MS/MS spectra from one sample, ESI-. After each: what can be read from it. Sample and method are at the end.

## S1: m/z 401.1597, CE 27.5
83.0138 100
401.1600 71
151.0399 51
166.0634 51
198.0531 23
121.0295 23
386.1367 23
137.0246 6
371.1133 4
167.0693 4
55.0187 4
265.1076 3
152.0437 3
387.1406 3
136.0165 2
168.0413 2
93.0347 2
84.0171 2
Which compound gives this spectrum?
Ion C22H25O7-, likely [M-H]- of C22H26O7; structure open. Likely class: Furanoid lignans. Confidence 0.78.
Peaks:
83.0138 C4H3O2-
121.0295 C7H5O2-
137.0246 C7H5O3-
151.0399 C8H7O3-
166.0634 C9H10O3-•
198.0531 C9H10O5-•
371.1133 C20H19O7- (C2H6 lost)
386.1367 C21H22O7-•
401.1600 C22H25O7- (precursor)

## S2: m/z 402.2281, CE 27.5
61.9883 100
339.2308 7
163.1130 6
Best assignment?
Small ions: 163.1130 C11H15O-. Ranked ion formulas (unconfirmed): C23H32NO5- 0.60.

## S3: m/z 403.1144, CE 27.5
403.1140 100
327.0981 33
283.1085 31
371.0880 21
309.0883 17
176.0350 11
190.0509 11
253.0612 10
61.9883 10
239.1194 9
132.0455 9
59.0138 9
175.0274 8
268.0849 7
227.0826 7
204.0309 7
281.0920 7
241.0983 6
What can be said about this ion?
Ion formula C19H19N2O8-; adduct and structure open. Confidence 0.93.
Peaks:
59.0138 C2H3O2-
132.0455 C8H6NO-
175.0274 C9H5NO3-•
176.0350 C9H6NO3-
190.0509 C10H8NO3-
204.0309 C10H6NO4-
227.0826 C13H11N2O2-
239.1194 C15H15N2O-
241.0983 C14H13N2O2-
281.0920 C13H15NO6-•
309.0883 C17H13N2O4- (C2H6O4 lost)
403.1140 C19H19N2O8- (precursor)

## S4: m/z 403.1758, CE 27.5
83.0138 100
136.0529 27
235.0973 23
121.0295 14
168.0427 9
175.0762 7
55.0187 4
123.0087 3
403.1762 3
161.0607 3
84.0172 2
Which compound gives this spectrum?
Best ion formula, uncertain: C22H27O7-. Confidence 0.71.
Peaks:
83.0138 C4H3O2-
121.0295 C7H5O2-
136.0529 C8H8O2-•
175.0762 C11H11O2-
235.0973 C13H15O4-
403.1762 C22H27O7- (precursor)

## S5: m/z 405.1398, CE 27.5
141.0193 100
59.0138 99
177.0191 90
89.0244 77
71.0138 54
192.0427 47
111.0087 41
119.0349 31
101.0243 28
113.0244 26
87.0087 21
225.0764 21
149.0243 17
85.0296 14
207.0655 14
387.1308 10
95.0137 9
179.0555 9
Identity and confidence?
Tentatively COc1cc(C(O)C(O)COC2OC(CO)C(O)C(O)C2O)cc(OC)c1O or a related isomer (C17H26O11, [M-H]-). Confidence 0.51.
Peaks:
59.0138 C2H3O2-
71.0138 C3H3O2-
85.0296 C4H5O2-
87.0087 C3H3O3-
89.0244 C3H5O3-
95.0137 C5H3O2-
101.0243 C4H5O3-
111.0087 C5H3O3-
113.0244 C5H5O3-
119.0349 C4H7O4-
141.0193 C6H5O4-
149.0243 C8H5O3-
177.0191 C9H5O4-
192.0427 C10H8O4-•
225.0764 C11H13O5-
387.1308 C17H23O10- (H2O lost)
Chance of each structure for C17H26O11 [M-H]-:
0.16 COc1cc(C(O)C(O)COC2OC(CO)C(O)C(O)C2O)cc(OC)c1O
0.84 not listed

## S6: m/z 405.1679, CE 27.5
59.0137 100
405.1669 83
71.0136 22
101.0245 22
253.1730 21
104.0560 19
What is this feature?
Small ions: 101.0245 C4H5O3-, 71.0136 C3H3O2-, 59.0137 C2H3O2-. Ranked ion formulas (unconfirmed): C18H30O8P- 0.39.

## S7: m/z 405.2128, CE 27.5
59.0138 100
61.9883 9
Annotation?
Best ion formula, uncertain: C19H33O9-. Confidence 0.83.
Peaks:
59.0138 C2H3O2-

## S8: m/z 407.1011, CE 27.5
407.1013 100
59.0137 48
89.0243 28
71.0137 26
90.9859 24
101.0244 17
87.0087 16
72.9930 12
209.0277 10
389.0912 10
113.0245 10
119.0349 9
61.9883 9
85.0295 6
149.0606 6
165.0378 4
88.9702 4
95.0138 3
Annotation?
Precursor loses H2O to 389.0912. Small ions: 113.0245 C5H5O3-, 101.0244 C4H5O3-, 95.0138 C5H3O2-, 89.0243 C3H5O3-, 87.0087 C3H3O3-, 85.0295 C4H5O2-, 72.9930 C2HO3-, 71.0137 C3H3O2-, 59.0137 C2H3O2-. Often a marker: 113.0245 (hexuronic acid or hexose fragment), 89.0243 (lactate); isomers are possible. Ranked ion formulas (unconfirmed): C16H23O10S- 0.24. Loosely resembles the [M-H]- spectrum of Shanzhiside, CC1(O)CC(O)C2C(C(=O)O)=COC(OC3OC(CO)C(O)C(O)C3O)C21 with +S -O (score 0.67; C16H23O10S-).

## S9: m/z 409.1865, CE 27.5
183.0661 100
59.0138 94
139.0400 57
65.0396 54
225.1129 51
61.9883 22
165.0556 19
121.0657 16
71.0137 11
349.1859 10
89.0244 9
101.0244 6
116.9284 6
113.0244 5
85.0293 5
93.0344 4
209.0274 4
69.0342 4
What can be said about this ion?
Best ion formula, uncertain: C21H29O8-. Confidence 0.82.
Peaks:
59.0138 C2H3O2-
65.0396 C5H5-
71.0137 C3H3O2-
85.0293 C4H5O2-
89.0244 C3H5O3-
93.0344 C6H5O-
101.0244 C4H5O3-
113.0244 C5H5O3-
121.0657 C8H9O-
139.0400 C7H7O3-
165.0556 C9H9O3-
183.0661 C9H11O4-
225.1129 C12H17O4-

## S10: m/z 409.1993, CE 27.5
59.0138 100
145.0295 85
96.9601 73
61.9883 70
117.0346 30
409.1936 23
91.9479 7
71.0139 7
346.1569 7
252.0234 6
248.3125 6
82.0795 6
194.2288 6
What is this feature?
Small ions: 71.0139 C3H3O2-, 59.0138 C2H3O2-.

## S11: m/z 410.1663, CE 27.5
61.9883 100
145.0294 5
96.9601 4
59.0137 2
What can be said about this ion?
Best ion formula, uncertain: C16H28NO11-. Confidence 0.55.
Peaks:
145.0294 C9H5O2-

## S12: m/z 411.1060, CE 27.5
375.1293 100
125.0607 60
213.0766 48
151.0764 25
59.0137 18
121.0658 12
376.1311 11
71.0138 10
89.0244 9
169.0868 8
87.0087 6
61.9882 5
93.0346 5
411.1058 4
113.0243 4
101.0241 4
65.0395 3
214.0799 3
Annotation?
Likely loganic acid, CC1C(O)CC2C(C(=O)O)=COC(OC3OC(CO)C(O)C(O)C3O)C21 or a close isomer (C16H24O10, [M+Cl]-). Likely class: Prenol lipids. Confidence 0.83.
Peaks:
59.0137 C2H3O2-
71.0138 C3H3O2-
87.0087 C3H3O3-
89.0244 C3H5O3-
93.0346 C6H5O-
113.0243 C5H5O3-
121.0658 C8H9O-
125.0607 C7H9O2-
151.0764 C9H11O2-
169.0868 C9H13O3-
213.0766 C10H13O5-
375.1293 C16H23O10- (HCl lost)
411.1058 C16H24ClO10- (precursor)
Chance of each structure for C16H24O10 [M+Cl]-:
0.83 loganic acid, CC1C(O)CC2C(C(=O)O)=COC(OC3OC(CO)C(O)C(O)C3O)C21
0.06 Adoxosidic acid, O=C(O)C1=COC(OC2OC(CO)C(O)C(O)C2O)C2C(CO)CCC12
0.05 Mussaenosidic acid, CC1(O)CCC2C(C(=O)O)=COC(OC3OC(CO)C(O)C(O)C3O)C21
0.06 not listed

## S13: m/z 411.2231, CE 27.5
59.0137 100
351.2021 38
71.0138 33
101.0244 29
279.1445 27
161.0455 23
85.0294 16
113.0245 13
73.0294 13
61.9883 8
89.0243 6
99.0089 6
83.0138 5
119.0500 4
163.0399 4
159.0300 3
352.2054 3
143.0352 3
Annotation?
Ion C18H35O10-, likely [M+CH3COO]- of C16H32O8; structure open. Likely class: Fatty Acyls. Confidence 0.86.
Peaks:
59.0137 C2H3O2-
71.0138 C3H3O2-
73.0294 C3H5O2-
83.0138 C4H3O2-
85.0294 C4H5O2-
89.0243 C3H5O3-
99.0089 C4H3O3-
101.0244 C4H5O3-
113.0245 C5H5O3-
119.0500 C8H7O-
161.0455 C6H9O5-
163.0399 C9H7O3-
351.2021 C16H31O8- (C2H4O2 lost)

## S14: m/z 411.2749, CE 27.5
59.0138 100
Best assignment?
Best ion formula, uncertain: C23H39O6-. Confidence 0.56.
Peaks:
59.0138 C2H3O2-

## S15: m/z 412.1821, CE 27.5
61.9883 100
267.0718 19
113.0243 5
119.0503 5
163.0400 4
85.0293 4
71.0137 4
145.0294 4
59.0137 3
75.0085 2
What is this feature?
Ranked ion formulas (unconfirmed): C16H30NO11- 0.88. Under C16H30NO11-: fragments: 267.0718 C9H15O9-, 163.0400 C9H7O3-, 119.0503 C8H7O-, 113.0243 C5H5O3-, 85.0293 C4H5O2-.

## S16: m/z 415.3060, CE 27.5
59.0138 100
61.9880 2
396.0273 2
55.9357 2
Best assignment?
Best ion formula, uncertain: C23H43O6-. Confidence 0.75.
Peaks:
59.0138 C2H3O2-

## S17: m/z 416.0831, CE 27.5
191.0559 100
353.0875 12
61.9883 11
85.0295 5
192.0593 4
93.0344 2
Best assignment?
Best ion formula, uncertain: C16H18NO12-. Confidence 0.78.
Peaks:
85.0295 C4H5O2-
191.0559 C7H11O6-

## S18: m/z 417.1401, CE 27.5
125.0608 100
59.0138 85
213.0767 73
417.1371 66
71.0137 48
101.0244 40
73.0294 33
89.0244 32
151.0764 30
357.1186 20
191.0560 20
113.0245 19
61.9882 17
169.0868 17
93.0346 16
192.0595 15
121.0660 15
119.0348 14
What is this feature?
Precursor loses C2H4O2 to 357.1186, C12H20O10 to 93.0346. Small ions: 125.0608 C7H9O2-, 121.0660 C8H9O-, 113.0245 C5H5O3-, 101.0244 C4H5O3-, 93.0346 C6H5O-, 89.0244 C3H5O3-, 73.0294 C3H5O2-, 71.0137 C3H3O2-, 59.0138 C2H3O2-. Often a marker: 113.0245 (hexuronic acid or hexose fragment), 93.0346 (phenolate), 89.0244 (lactate); isomers are possible. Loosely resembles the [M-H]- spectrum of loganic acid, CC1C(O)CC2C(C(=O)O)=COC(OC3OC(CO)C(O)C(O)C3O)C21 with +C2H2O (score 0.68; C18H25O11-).

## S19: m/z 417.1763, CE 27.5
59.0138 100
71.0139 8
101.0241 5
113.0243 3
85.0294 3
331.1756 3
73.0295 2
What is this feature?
Ion C19H29O10-, likely [M-H]- of C19H30O10; structure open. Confidence 0.71.
Peaks:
59.0138 C2H3O2-
71.0139 C3H3O2-
101.0241 C4H5O3-

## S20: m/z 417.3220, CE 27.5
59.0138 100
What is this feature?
Best ion formula, uncertain: C23H45O6-. Confidence 0.89.
Peaks:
59.0138 C2H3O2-

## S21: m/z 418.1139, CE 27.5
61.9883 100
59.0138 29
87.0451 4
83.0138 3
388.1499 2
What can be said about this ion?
Ranked ion formulas (unconfirmed): C20H20NO9- 0.71. Under C20H20NO9-: fragments: 87.0451 C4H7O2-, 59.0138 C2H3O2-.

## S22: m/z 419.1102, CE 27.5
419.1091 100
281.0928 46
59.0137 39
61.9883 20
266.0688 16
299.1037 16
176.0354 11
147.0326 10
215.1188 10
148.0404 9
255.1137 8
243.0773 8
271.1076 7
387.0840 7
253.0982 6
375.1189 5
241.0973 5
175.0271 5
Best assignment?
Precursor loses CH4O to 387.0840, C6H8O6 to 243.0773. Small ions: 148.0404 C8H6NO2-, 59.0137 C2H3O2-.

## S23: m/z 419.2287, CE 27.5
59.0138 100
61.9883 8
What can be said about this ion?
Best ion formula, uncertain: C20H35O9-. Confidence 0.81.
Peaks:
59.0138 C2H3O2-

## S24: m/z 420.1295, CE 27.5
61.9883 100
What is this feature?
Ranked ion formulas (unconfirmed): C20H22NO9- 0.39.

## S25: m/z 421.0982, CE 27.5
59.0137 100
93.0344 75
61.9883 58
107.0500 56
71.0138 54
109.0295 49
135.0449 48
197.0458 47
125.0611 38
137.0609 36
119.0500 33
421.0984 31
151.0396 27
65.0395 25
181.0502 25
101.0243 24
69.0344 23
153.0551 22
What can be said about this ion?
Best ion formula, uncertain: C16H21O13-. Confidence 0.67.
Peaks:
59.0137 C2H3O2-
65.0395 C5H5-
69.0344 C4H5O-
71.0138 C3H3O2-
93.0344 C6H5O-
101.0243 C4H5O3-
107.0500 C7H7O-
109.0295 C6H5O2-
119.0500 C8H7O-
125.0611 C7H9O2-
135.0449 C8H7O2-
137.0609 C8H9O2-
151.0396 C8H7O3-
153.0551 C8H9O3-
181.0502 C9H9O4-
197.0458 C9H9O5-
421.0984 C16H21O13- (precursor)

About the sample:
Study organism: Forsythia viridissima
Acquired on: Q Exactive
Project: Reference metabolome of Forsythia viridissima, several tissues, redundant spectra removed
